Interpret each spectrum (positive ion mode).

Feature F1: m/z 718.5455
528.4977[0.23] [C32H66NO4+ loss of C7H10O6] / 510.4872[1.00] [C32H64NO3+] / 492.4759[0.09] [C32H62NO2+] / 284.2942[0.26] [C18H38NO+] / 266.2838[0.23] [C18H36N+] / 244.2266[0.12] [C14H30NO2+] / 95.0853[0.07] [C7H11+] / 81.0697[0.06] [C6H9+] / 69.0699[0.05] [C5H9+] / 60.0445[0.11] [C2H6NO+]
Assignment: Likely formula C39H75NO10 ([M+H]+, ion C39H76NO10+). Retention 14.4 min.
Structure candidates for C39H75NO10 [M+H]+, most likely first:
CCCCCCCCCCCCCCCC(O)C(COC1OC(C(=O)OC)C(O)C(O)C1O)NC(=O)C(O)CCCCCCCCCCCC (0.16)
something else (0.84)

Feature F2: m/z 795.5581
795.5566[1.00] [precursor] / 539.3187[0.09] [C27H48NaO9+] / 497.3075[0.21] [C25H46NaO8+] / 313.2733[0.02] [C19H37O3+] / 117.0908[0.04] [C6H13O2+] / 91.0387[0.02] [C3H7O3+] / 87.0439[0.02] [C4H7O2+] / 85.0282[0.03] [C4H5O2+] / 59.0493[0.15] [C3H7O+] / 57.0337[0.04] [C3H5O+]
Assignment: Likely formula C43H80O11 ([M+Na]+, ion C43H80NaO11+). Retention 14.5 min.

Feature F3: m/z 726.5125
726.5112[1.00] [precursor] / 550.4799[0.45] [C32H65NNaO4+ loss of C6H8O6] / 175.1333[0.01] / 117.0909[0.04] [C6H13O2+] / 115.0750[0.02] [C6H11O2+] / 99.0802[0.02] / 89.0596[0.02] / 87.0440[0.02] [C4H7O2+] / 59.0493[0.18] [C3H7O+] / 57.0337[0.04] [C3H5O+]
Assignment: [M+Na]+ of C38H73NO10; a weak lead is Alpha-Galactouronosylceramide II, CCCCCCCCCCCCCCCC(O)C(COC1OC(C(=O)O)C(O)C(O)C1O)NC(=O)C(O)CCCCCCCCCCCC or something close to it. This ion alone may not settle the call. Retention 14.5 min.

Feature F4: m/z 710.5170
710.5167[1.00] [precursor] / 665.4585[0.02] / 609.3975[0.02] / 534.4850[0.43] [C32H65NNaO3+ loss of C6H8O6] / 497.2726[0.02] [C24H42NaO9+] / 496.2681[0.02] / 117.0910[0.03] [C6H13O2+] / 87.0437[0.02] [C4H7O2+] / 59.0488[0.14] [C3H7O+] / 57.0337[0.02] [C3H5O+]
Assignment: [M+Na]+ of C38H73NO9; a weak lead is alpha-glucuronyl ceramide, CCCCCCCCCCCCCCCC(O)C(COC1OC(C(=O)O)C(O)C(O)C1O)NC(=O)CCCCCCCCCCCCC or something close to it. This ion alone may not settle the call. Retention 14.2 min.

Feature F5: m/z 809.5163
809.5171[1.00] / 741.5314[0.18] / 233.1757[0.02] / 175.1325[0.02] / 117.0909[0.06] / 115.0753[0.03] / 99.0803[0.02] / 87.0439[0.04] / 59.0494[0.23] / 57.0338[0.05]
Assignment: Fragments with one fitting formula: 117.0909 C6H13O2+, 115.0753 C6H11O2+, 99.0803 C6H11O+, 87.0439 C4H7O2+, 59.0494 C3H7O+, 57.0338 C3H5O+. No confident formula. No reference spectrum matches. Retention 14.4 min.

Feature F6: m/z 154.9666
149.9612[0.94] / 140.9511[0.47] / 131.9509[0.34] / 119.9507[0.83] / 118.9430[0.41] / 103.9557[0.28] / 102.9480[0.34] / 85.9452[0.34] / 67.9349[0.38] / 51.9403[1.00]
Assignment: Likely inorganic or metal-containing ion. Retention 16.4 min.

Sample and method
Source given for the study: environmental samples
Material: algae extract
Extract: PPL solid-phase extraction
Method: laboratory 16
Project: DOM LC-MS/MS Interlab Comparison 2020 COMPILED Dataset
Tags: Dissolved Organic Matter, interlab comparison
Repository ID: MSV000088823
